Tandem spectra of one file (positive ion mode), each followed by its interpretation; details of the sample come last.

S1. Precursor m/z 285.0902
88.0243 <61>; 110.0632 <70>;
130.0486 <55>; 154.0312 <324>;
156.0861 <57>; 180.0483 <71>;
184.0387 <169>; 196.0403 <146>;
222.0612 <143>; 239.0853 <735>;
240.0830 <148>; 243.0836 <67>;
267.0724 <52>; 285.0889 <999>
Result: C12H17N2O4S+; most likely C12H16N2O4S as [M+H]+. No structure assigned. Class: Carboxylic acids and derivatives. This scan alone may not settle the call. Retention 0.6 min.
Structure candidates for C12H16N2O4S [M+H]+, most likely first: CC(=O)Nc1ccc(O)c(SCCC(N)C(=O)O)c1 (in silico) 0.18; none of these 0.82

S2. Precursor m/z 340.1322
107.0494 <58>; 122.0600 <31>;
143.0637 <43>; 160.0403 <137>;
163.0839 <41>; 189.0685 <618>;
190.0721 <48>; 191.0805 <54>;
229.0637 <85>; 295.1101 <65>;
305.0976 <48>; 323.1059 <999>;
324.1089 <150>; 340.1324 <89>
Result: [M+H]+ of C15H21N3O4S, probably CC1(C)SC(CNC(=O)C(N)c2ccc(O)cc2)NC1C(=O)O. Class: Carboxylic acids and derivatives. Retention 0.6 min.
Structure candidates for C15H21N3O4S [M+H]+, most likely first: CC1(C)SC(CNC(=O)C(N)c2ccc(O)cc2)NC1C(=O)O 0.72; none of these 0.28

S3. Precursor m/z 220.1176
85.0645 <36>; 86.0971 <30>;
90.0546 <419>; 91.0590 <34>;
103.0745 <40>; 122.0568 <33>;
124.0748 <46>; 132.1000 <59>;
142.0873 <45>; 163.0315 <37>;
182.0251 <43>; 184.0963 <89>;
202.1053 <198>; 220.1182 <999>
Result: Fragment formulas: 184.0963 C9H14NO3+, 142.0873 C7H12NO2+, 124.0748 C7H10NO+, 103.0745 C5H11O2+, 90.0546 C3H8NO2+, 85.0645 C5H9O+. [M+H]+ of C9H17NO5, probably pantothenic acid, CC(C)(CO)C(O)C(=O)NCCC(=O)O. Class: Organooxygen compounds. Retention 0.6 min.
Structure candidates for C9H17NO5 [M+H]+, most likely first: pantothenic acid, CC(C)(CO)C(O)C(=O)NCCC(=O)O 0.87; none of these 0.13

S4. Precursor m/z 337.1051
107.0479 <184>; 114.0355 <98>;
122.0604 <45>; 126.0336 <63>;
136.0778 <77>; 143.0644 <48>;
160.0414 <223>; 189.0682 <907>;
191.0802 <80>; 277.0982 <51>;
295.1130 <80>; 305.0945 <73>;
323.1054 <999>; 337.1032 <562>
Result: Ion formula probably C18H18NaO5+. Another ion of the same compound would help confirm this. Retention 0.7 min.

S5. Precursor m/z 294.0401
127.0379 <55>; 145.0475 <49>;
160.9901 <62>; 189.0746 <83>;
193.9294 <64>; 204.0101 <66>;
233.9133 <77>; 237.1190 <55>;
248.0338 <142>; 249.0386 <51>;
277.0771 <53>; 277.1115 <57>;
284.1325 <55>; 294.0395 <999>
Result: Composition C11H13NNaO5S+; not identified further. Another ion of the same compound would help confirm this. Retention 1.2 min.

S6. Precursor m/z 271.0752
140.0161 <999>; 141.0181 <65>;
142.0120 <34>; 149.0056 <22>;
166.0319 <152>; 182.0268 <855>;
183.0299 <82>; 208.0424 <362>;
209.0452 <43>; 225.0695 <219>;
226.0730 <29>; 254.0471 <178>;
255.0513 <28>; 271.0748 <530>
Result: [M+H]+ of C11H14N2O4S, probably 3-(Cystein-S-yl)paracetamol, CC(=O)Nc1ccc(O)c(SCC(N)C(=O)O)c1. Class: Carboxylic acids and derivatives. Retention 0.6 min.
Structure candidates for C11H14N2O4S [M+H]+, most likely first: 3-(Cystein-S-yl)paracetamol, CC(=O)Nc1ccc(O)c(SCC(N)C(=O)O)c1 0.76; none of these 0.24

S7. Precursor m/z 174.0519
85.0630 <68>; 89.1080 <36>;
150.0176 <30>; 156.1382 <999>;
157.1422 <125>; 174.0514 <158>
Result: Ion formula probably C8H9NNaO2+. Another ion of the same compound would help confirm this. Retention 0.7 min.

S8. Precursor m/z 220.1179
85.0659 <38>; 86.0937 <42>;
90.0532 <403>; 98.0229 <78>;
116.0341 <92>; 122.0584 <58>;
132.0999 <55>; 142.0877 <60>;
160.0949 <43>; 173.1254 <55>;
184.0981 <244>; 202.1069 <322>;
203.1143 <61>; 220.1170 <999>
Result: Fragments: 202.1069 C9H16NO4+, 184.0981 C9H14NO3+, 116.0341 C4H6NO3+, 98.0229 C4H4NO2+. [M+H]+ of C9H17NO5, probably pantothenic acid, CC(C)(CO)C(O)C(=O)NCCC(=O)O. Class: Organooxygen compounds. Retention 0.6 min.
Structure candidates for C9H17NO5 [M+H]+, most likely first: pantothenic acid, CC(C)(CO)C(O)C(=O)NCCC(=O)O 0.89; none of these 0.11

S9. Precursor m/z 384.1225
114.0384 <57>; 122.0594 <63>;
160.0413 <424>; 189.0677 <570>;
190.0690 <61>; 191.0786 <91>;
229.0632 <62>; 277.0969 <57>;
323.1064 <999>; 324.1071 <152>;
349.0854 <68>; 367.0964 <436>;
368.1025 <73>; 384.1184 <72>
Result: C16H22N3O6S+; most likely C16H21N3O6S as [M+H]+. No structure assigned. Retention 0.6 min.

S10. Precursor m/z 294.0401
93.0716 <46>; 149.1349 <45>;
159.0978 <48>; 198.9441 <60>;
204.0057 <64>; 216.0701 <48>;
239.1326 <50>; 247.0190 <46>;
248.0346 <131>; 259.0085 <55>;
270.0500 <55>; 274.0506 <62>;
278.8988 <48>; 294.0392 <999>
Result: Composition C11H13NNaO5S+; not identified further. Another ion of the same compound would help confirm this. Retention 1.2 min.

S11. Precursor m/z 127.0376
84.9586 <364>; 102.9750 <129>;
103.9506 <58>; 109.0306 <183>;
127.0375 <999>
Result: Likely inorganic or metal-containing ion. This scan alone may not settle the call. Retention 0.9 min.

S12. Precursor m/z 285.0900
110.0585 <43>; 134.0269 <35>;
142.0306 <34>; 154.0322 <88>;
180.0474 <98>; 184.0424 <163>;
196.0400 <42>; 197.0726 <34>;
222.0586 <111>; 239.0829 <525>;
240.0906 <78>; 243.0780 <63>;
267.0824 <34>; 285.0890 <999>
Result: Fragments: 222.0586 C11H12NO2S+, 184.0424 C8H10NO2S+, 180.0474 C9H10NOS+, 154.0322 C7H8NOS+. C12H17N2O4S+; most likely C12H16N2O4S as [M+H]+. No structure assigned. Retention 0.6 min.

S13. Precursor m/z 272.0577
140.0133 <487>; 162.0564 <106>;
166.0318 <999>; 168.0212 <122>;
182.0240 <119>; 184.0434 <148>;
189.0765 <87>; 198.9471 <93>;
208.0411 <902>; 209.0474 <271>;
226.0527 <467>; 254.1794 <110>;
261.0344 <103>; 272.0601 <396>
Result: C11H14NO5S+; most likely C11H13NO5S as [M+H]+. No structure assigned. This scan alone may not settle the call. Retention 1.2 min.
Structure candidates for C11H13NO5S [M+H]+, most likely first: CC(=O)Nc1ccc(O)c(SCC(O)C(=O)O)c1 (in silico) 0.20; none of these 0.80

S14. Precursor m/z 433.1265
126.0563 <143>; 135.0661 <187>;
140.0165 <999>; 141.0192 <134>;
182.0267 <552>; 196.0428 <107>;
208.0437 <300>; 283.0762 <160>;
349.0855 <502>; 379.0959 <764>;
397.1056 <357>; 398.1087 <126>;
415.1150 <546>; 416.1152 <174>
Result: Tentative formulas, best first: C17H25N2O9S+ 0.13. Losses from the precursor: H2O to 415.1150, 2 H2O to 397.1056, 3 H2O to 379.0959. Small ions: 126.0563 C6H8NO2+. Retention 0.6 min.

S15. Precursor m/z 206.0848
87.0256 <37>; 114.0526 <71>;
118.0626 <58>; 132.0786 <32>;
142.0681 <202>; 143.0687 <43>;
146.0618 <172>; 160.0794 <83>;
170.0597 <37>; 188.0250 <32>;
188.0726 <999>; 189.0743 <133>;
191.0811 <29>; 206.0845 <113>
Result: Ion formula probably C8H16NO3S+. The call may need more than this one scan. Retention 0.9 min.

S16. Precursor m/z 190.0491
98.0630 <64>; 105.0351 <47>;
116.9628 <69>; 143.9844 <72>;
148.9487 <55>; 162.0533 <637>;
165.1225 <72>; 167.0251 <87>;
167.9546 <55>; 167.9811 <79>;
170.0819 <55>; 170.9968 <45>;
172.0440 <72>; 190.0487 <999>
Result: Composition C10H8NO3+; not identified further. This scan alone may not settle the call. Retention 1.3 min.

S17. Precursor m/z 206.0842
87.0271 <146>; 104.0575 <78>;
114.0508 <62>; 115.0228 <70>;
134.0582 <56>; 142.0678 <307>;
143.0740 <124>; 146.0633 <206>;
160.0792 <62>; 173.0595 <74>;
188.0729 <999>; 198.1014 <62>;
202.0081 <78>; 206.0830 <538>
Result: Ion formula probably C8H16NO3S+. Another ion of the same compound would help confirm this. Retention 0.9 min.

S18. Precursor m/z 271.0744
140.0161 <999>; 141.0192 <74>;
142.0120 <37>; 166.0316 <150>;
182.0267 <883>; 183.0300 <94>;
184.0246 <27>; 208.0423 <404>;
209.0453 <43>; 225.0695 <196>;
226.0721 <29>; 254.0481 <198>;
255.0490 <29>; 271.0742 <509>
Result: [M+H]+ of C11H14N2O4S, probably 3-(Cystein-S-yl)paracetamol, CC(=O)Nc1ccc(O)c(SCC(N)C(=O)O)c1. Class: Carboxylic acids and derivatives. Retention 0.6 min.
Structure candidates for C11H14N2O4S [M+H]+, most likely first: 3-(Cystein-S-yl)paracetamol, CC(=O)Nc1ccc(O)c(SCC(N)C(=O)O)c1 0.76; none of these 0.24

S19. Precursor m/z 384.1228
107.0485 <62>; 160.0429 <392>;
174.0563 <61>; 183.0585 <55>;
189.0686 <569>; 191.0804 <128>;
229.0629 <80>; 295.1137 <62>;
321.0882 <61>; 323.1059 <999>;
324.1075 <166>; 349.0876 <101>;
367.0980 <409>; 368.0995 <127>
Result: C16H22N3O6S+; most likely C16H21N3O6S as [M+H]+. No structure assigned. Retention 0.6 min.

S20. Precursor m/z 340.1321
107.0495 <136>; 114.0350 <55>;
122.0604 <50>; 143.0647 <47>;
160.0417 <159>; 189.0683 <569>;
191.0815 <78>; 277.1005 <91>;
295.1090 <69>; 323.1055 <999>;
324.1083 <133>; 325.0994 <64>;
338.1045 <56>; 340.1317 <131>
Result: Fragments: 323.1055 C15H19N2O4S+, 189.0683 C7H13N2O2S+. [M+H]+ of C15H21N3O4S, probably CC1(C)SC(CNC(=O)C(N)c2ccc(O)cc2)NC1C(=O)O. Class: Carboxylic acids and derivatives. Retention 0.6 min.
Structure candidates for C15H21N3O4S [M+H]+, most likely first: CC1(C)SC(CNC(=O)C(N)c2ccc(O)cc2)NC1C(=O)O 0.71; none of these 0.29

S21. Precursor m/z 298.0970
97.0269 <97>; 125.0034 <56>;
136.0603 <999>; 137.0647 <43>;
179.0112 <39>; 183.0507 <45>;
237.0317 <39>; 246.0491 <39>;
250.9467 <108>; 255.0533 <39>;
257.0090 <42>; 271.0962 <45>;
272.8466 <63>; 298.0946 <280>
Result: Tentatively 5'-methylthioadenosine, CSCC1OC(n2cnc3c(N)ncnc32)C(O)C1O or a related isomer (C11H15N5O3S, [M+H]+). Class: 5'-deoxyribonucleosides. Retention 1.1 min.
Structure candidates for C11H15N5O3S [M+H]+, most likely first: 5'-methylthioadenosine, CSCC1OC(n2cnc3c(N)ncnc32)C(O)C1O 0.26; CSC1C(O)C(CO)OC1n1cnc2c(N)ncnc21 0.09; 2-(6-aminopurin-9-yl)-5-(2-sulfanylethyl)oxolane-3,4-diol, Nc1ncnc2c1ncn2C1OC(CCS)C(O)C1O 0.04; none of these 0.61

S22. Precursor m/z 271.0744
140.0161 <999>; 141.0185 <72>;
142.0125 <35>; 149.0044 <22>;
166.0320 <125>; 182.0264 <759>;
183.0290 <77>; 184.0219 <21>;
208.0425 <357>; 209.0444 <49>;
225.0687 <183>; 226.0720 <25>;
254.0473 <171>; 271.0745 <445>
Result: [M+H]+ of C11H14N2O4S, probably 3-(Cystein-S-yl)paracetamol, CC(=O)Nc1ccc(O)c(SCC(N)C(=O)O)c1. Class: Carboxylic acids and derivatives. Retention 0.5 min.
Structure candidates for C11H14N2O4S [M+H]+, most likely first: 3-(Cystein-S-yl)paracetamol, CC(=O)Nc1ccc(O)c(SCC(N)C(=O)O)c1 0.76; none of these 0.24

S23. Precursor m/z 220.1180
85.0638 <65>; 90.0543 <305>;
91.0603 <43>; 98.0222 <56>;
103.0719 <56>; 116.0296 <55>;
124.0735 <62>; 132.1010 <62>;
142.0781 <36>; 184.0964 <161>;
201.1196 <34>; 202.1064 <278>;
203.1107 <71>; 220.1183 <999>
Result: [M+H]+ of C9H17NO5, probably pantothenic acid, CC(C)(CO)C(O)C(=O)NCCC(=O)O. Class: Organooxygen compounds. This scan alone may not settle the call. Retention 0.6 min.
Structure candidates for C9H17NO5 [M+H]+, most likely first: pantothenic acid, CC(C)(CO)C(O)C(=O)NCCC(=O)O 0.86; none of these 0.14

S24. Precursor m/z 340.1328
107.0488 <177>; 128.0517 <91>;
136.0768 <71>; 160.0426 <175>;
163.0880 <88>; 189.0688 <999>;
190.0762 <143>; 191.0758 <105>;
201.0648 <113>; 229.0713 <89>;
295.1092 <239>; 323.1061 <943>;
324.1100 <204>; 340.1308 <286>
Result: Tentatively CC1(C)SC(CNC(=O)C(N)c2ccc(O)cc2)NC1C(=O)O (C15H21N3O4S, [M+H]+). Class: Carboxylic acids and derivatives. Retention 0.6 min.
Structure candidates for C15H21N3O4S [M+H]+, most likely first: CC1(C)SC(CNC(=O)C(N)c2ccc(O)cc2)NC1C(=O)O 0.69; none of these 0.31

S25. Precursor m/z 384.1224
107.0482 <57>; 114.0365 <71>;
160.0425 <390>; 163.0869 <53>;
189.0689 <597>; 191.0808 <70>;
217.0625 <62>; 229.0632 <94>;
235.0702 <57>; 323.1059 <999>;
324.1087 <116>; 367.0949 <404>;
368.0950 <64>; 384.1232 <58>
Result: C16H22N3O6S+; most likely C16H21N3O6S as [M+H]+. No structure assigned. Retention 0.5 min.

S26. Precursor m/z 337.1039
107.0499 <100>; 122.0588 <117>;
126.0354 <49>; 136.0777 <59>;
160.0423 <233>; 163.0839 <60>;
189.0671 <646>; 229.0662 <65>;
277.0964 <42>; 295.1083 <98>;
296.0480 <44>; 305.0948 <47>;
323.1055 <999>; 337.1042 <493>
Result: Ion formula probably C18H18NaO5+. Another ion of the same compound would help confirm this. Retention 0.6 min.

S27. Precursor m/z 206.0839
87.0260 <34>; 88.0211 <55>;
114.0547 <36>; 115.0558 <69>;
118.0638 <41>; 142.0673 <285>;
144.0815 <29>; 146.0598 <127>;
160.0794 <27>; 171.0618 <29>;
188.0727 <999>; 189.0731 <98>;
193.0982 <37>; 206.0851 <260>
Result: Ion formula probably C8H16NO3S+. Another ion of the same compound would help confirm this. Retention 0.9 min.

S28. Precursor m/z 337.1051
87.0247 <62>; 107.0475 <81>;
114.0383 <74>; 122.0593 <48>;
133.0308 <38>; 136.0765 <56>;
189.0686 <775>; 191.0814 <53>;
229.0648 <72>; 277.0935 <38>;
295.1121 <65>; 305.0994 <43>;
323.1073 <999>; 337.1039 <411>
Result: Ion formula probably C18H18NaO5+. Another ion of the same compound would help confirm this. Retention 0.6 min.

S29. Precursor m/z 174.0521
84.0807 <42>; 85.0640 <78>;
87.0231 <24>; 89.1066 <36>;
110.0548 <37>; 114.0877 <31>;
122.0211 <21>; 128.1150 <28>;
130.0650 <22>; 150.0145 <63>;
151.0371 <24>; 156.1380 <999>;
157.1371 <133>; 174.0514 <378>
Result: Ion formula probably C8H9NNaO2+. Another ion of the same compound would help confirm this. Retention 0.7 min.

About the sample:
Source: Homo sapiens
Mass spectrometer: impact
Extract: ethanol-water (9:1)
Material: feces
Method: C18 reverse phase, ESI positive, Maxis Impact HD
Time: day 18
Clinical group: healthy
Study: Malawi Legume Study
